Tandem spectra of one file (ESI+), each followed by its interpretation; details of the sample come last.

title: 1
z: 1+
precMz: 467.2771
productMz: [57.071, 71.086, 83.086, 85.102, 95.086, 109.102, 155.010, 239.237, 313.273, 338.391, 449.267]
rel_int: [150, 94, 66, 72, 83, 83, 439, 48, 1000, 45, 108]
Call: Best ion formula, uncertain: C22H44O8P+. Likely class: Glycerophospholipids. Retention 7.2 min.
Peak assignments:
449.267 = C22H42O7P+
313.273 = C19H37O3+
239.237 = C16H31O+
155.010 = C3H8O5P+
109.102 = C8H13+
95.086 = C7H11+
85.102 = C6H13+
83.086 = C6H11+
71.086 = C5H11+
57.071 = C4H9+

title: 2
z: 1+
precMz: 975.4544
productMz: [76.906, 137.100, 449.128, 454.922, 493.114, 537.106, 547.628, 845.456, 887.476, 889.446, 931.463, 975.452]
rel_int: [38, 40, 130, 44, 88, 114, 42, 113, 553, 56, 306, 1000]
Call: C48H72NaO19+; most likely C48H72O19 as [M+Na]+. No structure assigned. This ion alone may not settle the call. Retention 6.8 min.
Peak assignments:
975.452 = C48H72NaO19+ (precursor)
537.106 = C18H26NaO17+
493.114 = C26H21O10+

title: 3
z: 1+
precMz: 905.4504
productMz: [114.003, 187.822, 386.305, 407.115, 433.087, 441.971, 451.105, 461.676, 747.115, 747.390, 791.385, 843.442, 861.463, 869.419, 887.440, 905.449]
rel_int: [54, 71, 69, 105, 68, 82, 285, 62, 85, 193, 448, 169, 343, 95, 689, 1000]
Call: Best ion formula, uncertain: C45H70NaO17+. Retention 6.3 min.
Peak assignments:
905.449 = C45H70NaO17+ (precursor)
887.440 = C45H68NaO16+
861.463 = C44H70NaO15+
843.442 = C42H67O17+

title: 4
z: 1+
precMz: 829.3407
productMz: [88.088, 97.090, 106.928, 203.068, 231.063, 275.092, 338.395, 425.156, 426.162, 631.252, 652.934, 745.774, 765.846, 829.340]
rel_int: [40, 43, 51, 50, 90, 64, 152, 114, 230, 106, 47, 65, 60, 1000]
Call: Best ion formula, uncertain: C44H54NaO14+. This ion alone may not settle the call. Retention 6.9 min.
Peak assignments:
829.340 = C44H54NaO14+ (precursor)
275.092 = C15H15O5+
231.063 = C11H12NaO4+
203.068 = C10H12NaO3+

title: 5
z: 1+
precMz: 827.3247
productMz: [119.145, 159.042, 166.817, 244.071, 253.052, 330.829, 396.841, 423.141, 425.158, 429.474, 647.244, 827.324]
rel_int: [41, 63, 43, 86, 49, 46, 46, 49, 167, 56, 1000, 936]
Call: Best ion formula, uncertain: C44H52NaO14+. This ion alone may not settle the call. Retention 7.3 min.
Peak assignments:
827.324 = C44H52NaO14+ (precursor)
423.141 = C22H24NaO7+
159.042 = C8H8NaO2+

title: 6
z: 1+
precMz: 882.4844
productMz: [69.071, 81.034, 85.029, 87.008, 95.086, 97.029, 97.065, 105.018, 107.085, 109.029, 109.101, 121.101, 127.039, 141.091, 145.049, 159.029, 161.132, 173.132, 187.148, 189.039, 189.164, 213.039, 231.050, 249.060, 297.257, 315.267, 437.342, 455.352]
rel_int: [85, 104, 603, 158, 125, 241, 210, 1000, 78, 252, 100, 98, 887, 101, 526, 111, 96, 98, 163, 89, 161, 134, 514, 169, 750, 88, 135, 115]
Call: C45H72NO16+; most likely C45H68O16 as [M+NH4]+. No structure assigned. Retention 6.3 min.
Peak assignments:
455.352 = C30H47O3+
437.342 = C30H45O2+
297.257 = C22H33+
249.060 = C9H13O8+
231.050 = C9H11O7+
213.039 = C9H9O6+
189.164 = C14H21+
189.039 = C7H9O6+
187.148 = C14H19+
173.132 = C13H17+
161.132 = C12H17+
159.029 = C6H7O5+
145.049 = C6H9O4+
141.091 = C8H13O2+
127.039 = C6H7O3+
121.101 = C9H13+
109.101 = C8H13+
109.029 = C6H5O2+
107.085 = C8H11+
105.018 = C3H5O4+
97.065 = C6H9O+
97.029 = C5H5O2+
95.086 = C7H11+
87.008 = C3H3O3+
85.029 = C4H5O2+
81.034 = C5H5O+
69.071 = C5H9+

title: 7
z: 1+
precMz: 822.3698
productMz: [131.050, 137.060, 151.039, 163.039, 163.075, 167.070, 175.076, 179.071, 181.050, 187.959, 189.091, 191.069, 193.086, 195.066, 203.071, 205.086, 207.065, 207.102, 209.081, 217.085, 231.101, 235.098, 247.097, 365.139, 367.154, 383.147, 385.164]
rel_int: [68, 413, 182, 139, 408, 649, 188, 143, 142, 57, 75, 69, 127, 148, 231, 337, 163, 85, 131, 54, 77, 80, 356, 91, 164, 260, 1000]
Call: Best ion formula, uncertain: C44H56NO14+. This ion alone may not settle the call. Retention 7.2 min.
Peak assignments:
385.164 = C22H25O6+
367.154 = C22H23O5+
365.139 = C22H21O5+
247.097 = C14H15O4+
235.098 = C13H15O4+
231.101 = C14H15O3+
217.085 = C13H13O3+
209.081 = C11H13O4+
207.102 = C12H15O3+
207.065 = C11H11O4+
205.086 = C12H13O3+
203.071 = C12H11O3+
195.066 = C10H11O4+
193.086 = C11H13O3+
189.091 = C12H13O2+
181.050 = C9H9O4+
179.071 = C10H11O3+
175.076 = C11H11O2+
167.070 = C9H11O3+
163.075 = C10H11O2+
163.039 = C9H7O3+
151.039 = C8H7O3+
137.060 = C8H9O2+
131.050 = C9H7O+

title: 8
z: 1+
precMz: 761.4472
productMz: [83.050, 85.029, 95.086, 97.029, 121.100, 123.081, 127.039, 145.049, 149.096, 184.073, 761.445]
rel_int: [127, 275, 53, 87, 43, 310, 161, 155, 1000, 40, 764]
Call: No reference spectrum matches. Formula: undetermined. By mass alone: 123.081 C8H11O+, 97.029 C5H5O2+, 95.086 C7H11+, 85.029 C4H5O2+, 83.050 C5H7O+. Retention 6.2 min.

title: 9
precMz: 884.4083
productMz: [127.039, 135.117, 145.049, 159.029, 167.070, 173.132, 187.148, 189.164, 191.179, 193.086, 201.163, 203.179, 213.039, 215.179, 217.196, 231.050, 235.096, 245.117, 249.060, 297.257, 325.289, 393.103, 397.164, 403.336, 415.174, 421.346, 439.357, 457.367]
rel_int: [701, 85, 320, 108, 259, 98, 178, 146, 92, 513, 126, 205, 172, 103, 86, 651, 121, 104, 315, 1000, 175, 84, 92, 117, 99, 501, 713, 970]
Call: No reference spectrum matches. Formula: undetermined. By mass alone: 173.132 C13H17+, 135.117 C10H15+. Retention 6.7 min.

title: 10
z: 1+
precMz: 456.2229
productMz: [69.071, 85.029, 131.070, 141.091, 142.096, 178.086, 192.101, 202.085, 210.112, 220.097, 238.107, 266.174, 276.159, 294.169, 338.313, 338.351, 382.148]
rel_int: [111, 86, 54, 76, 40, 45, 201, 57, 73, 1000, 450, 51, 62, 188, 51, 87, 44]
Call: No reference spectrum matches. Formula candidates: C22H34NO9+ (82% of fragment height). The first would be C22H30O9 as [M+NH4]+. Assuming C22H34NO9+: fragment formulas: 382.148 C18H24NO8+, 294.169 C16H24NO4+, 276.159 C16H22NO3+, 266.174 C15H24NO3+, 238.107 C12H16NO4+, 220.097 C12H14NO3+, 210.112 C11H16NO3+, 192.101 C11H14NO2+, 178.086 C10H12NO2+, 141.091 C8H13O2+, 131.070 C6H11O3+, 85.029 C4H5O2+, 69.071 C5H9+. Mass differences fit C6H10O5 to 294.169. Retention 6.5 min.

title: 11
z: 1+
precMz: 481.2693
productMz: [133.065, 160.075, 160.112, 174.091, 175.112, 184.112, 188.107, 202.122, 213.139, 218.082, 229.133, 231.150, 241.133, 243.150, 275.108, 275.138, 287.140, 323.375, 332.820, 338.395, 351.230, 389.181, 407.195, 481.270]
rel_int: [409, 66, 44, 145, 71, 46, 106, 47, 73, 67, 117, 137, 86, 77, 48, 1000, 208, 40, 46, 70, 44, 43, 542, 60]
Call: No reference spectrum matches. Formula candidates: C28H37N2O5+ (93% of fragment height). The first would be C28H36N2O5 as [M+H]+. Assuming C28H37N2O5+: main product ions: 407.195 C24H27N2O4+, 351.230 C19H31N2O4+, 287.140 C16H19N2O3+, 275.138 C15H19N2O3+, 275.108 C19H15O2+, 243.150 C15H19N2O+, 241.133 C15H17N2O+, 231.150 C14H19N2O+, 229.133 C14H17N2O+, 218.082 C12H12NO3+, 213.139 C14H17N2+, 202.122 C13H16NO+, 188.107 C12H14NO+, 184.112 C13H14N+, 175.112 C12H15O+, 174.091 C11H12NO+, 160.112 C11H14N+, 160.075 C10H10NO+, 133.065 C9H9O+. Retention 7.3 min.

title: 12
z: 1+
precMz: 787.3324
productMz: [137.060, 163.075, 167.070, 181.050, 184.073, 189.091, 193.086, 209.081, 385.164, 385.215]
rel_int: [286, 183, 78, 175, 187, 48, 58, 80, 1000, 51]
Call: Best ion formula, uncertain: C44H51O13+. This ion alone may not settle the call. Retention 7.2 min.
Peak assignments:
385.164 = C22H25O6+
209.081 = C11H13O4+
193.086 = C11H13O3+
189.091 = C12H13O2+
184.073 = C9H12O4+•
181.050 = C9H9O4+
167.070 = C9H11O3+
163.075 = C10H11O2+
137.060 = C8H9O2+

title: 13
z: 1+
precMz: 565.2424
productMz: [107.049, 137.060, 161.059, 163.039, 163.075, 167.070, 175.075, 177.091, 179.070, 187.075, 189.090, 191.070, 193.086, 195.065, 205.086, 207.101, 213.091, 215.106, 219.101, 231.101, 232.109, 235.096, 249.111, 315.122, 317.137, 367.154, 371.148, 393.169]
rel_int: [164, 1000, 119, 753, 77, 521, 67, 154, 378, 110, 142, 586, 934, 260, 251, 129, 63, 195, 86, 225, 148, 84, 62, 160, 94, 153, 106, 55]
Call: Best ion formula, uncertain: C32H37O9+. Retention 7.0 min.
Peak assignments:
393.169 = C24H25O5+
371.148 = C21H23O6+
367.154 = C22H23O5+
317.137 = C18H21O5+
315.122 = C18H19O5+
249.111 = C14H17O4+
235.096 = C13H15O4+
232.109 = C14H16O3+•
231.101 = C14H15O3+
219.101 = C13H15O3+
215.106 = C14H15O2+
213.091 = C14H13O2+
207.101 = C12H15O3+
205.086 = C12H13O3+
195.065 = C10H11O4+
193.086 = C11H13O3+
191.070 = C11H11O3+
187.075 = C12H11O2+
179.070 = C10H11O3+
177.091 = C11H13O2+
175.075 = C11H11O2+
167.070 = C9H11O3+
163.075 = C10H11O2+
163.039 = C9H7O3+
161.059 = C10H9O2+
137.060 = C8H9O2+
107.049 = C7H7O+

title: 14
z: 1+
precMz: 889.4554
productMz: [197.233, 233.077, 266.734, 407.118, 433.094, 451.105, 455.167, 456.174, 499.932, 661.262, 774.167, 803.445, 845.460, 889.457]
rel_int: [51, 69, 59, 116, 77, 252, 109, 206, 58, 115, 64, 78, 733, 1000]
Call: Composition C45H70NaO16+; not identified further. This ion alone may not settle the call. Retention 6.7 min.

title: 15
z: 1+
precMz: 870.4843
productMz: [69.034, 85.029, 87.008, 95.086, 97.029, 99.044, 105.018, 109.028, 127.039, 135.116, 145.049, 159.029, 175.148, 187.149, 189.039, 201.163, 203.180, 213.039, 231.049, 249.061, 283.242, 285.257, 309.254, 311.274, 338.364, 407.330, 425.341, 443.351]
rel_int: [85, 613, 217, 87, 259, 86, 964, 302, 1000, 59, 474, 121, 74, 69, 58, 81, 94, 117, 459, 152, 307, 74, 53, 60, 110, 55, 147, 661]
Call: C44H72NO16+; most likely C44H68O16 as [M+NH4]+. No structure assigned. Retention 6.5 min.
Peak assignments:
443.351 = C29H47O3+
425.341 = C29H45O2+
407.330 = C29H43O+
311.274 = C23H35+
285.257 = C21H33+
283.242 = C21H31+
249.061 = C9H13O8+
231.049 = C9H11O7+
213.039 = C9H9O6+
203.180 = C15H23+
201.163 = C15H21+
189.039 = C7H9O6+
187.149 = C14H19+
175.148 = C13H19+
159.029 = C6H7O5+
145.049 = C6H9O4+
135.116 = C10H15+
127.039 = C6H7O3+
109.028 = C6H5O2+
105.018 = C3H5O4+
99.044 = C5H7O2+
97.029 = C5H5O2+
95.086 = C7H11+
87.008 = C3H3O3+
85.029 = C4H5O2+
69.034 = C4H5O+

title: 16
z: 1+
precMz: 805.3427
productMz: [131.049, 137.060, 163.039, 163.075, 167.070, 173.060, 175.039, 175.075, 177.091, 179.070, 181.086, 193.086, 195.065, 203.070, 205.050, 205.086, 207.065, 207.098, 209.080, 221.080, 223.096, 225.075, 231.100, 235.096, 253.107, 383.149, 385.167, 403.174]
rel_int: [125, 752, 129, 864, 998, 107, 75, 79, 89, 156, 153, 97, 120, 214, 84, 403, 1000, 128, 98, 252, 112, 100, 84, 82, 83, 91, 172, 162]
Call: Best ion formula, uncertain: C44H53O14+. Retention 7.3 min.
Peak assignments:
403.174 = C22H27O7+
385.167 = C22H25O6+
383.149 = C22H23O6+
253.107 = C13H17O5+
225.075 = C11H13O5+
223.096 = C12H15O4+
221.080 = C12H13O4+
209.080 = C11H13O4+
207.065 = C11H11O4+
205.086 = C12H13O3+
205.050 = C11H9O4+
203.070 = C12H11O3+
195.065 = C10H11O4+
193.086 = C11H13O3+
181.086 = C10H13O3+
179.070 = C10H11O3+
177.091 = C11H13O2+
175.075 = C11H11O2+
175.039 = C10H7O3+
173.060 = C11H9O2+
167.070 = C9H11O3+
163.075 = C10H11O2+
163.039 = C9H7O3+
137.060 = C8H9O2+
131.049 = C9H7O+

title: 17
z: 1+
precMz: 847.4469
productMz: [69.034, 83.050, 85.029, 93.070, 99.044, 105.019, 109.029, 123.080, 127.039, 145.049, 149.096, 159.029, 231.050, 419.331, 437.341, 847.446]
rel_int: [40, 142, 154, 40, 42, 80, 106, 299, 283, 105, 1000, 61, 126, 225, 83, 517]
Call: Best ion formula, uncertain: C43H68NaO15+. This ion alone may not settle the call. Retention 6.3 min.
Peak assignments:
847.446 = C43H68NaO15+ (precursor)
231.050 = C9H11O7+
159.029 = C6H7O5+
149.096 = C10H13O+
145.049 = C6H9O4+
127.039 = C6H7O3+
123.080 = C8H11O+
109.029 = C6H5O2+
105.019 = C3H5O4+
99.044 = C5H7O2+
93.070 = C7H9+
85.029 = C4H5O2+
83.050 = C5H7O+
69.034 = C4H5O+

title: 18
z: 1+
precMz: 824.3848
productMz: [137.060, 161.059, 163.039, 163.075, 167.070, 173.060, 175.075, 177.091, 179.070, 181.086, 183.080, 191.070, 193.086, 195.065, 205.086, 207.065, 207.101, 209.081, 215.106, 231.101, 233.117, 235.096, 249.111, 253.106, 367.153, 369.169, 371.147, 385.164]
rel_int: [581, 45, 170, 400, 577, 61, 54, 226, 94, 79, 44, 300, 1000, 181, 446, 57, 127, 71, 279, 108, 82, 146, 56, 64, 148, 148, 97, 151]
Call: C44H58NO14+; most likely C44H54O14 as [M+NH4]+. No structure assigned. Retention 7.0 min.
Peak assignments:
385.164 = C22H25O6+
369.169 = C22H25O5+
367.153 = C22H23O5+
253.106 = C13H17O5+
249.111 = C14H17O4+
235.096 = C13H15O4+
233.117 = C14H17O3+
231.101 = C14H15O3+
215.106 = C14H15O2+
209.081 = C11H13O4+
207.101 = C12H15O3+
207.065 = C11H11O4+
205.086 = C12H13O3+
195.065 = C10H11O4+
193.086 = C11H13O3+
191.070 = C11H11O3+
183.080 = C13H11O+
181.086 = C10H13O3+
179.070 = C10H11O3+
177.091 = C11H13O2+
175.075 = C11H11O2+
173.060 = C11H9O2+
167.070 = C9H11O3+
163.075 = C10H11O2+
163.039 = C9H7O3+
161.059 = C10H9O2+
137.060 = C8H9O2+

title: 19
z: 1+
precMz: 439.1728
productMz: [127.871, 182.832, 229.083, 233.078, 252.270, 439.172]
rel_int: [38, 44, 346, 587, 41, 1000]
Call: Best ion formula, uncertain: C23H28NaO7+. Retention 7.0 min.
Peak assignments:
439.172 = C23H28NaO7+ (precursor)
233.078 = C11H14NaO4+
229.083 = C12H14NaO3+

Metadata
Sample origin: Alpinia officinarum
Instrument: Orbitrap Fusion
Study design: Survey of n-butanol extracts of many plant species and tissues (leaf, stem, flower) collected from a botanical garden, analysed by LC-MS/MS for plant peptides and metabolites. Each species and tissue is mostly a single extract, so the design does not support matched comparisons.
Material: leaf
Setting: botanical garden, adult live plants
Study: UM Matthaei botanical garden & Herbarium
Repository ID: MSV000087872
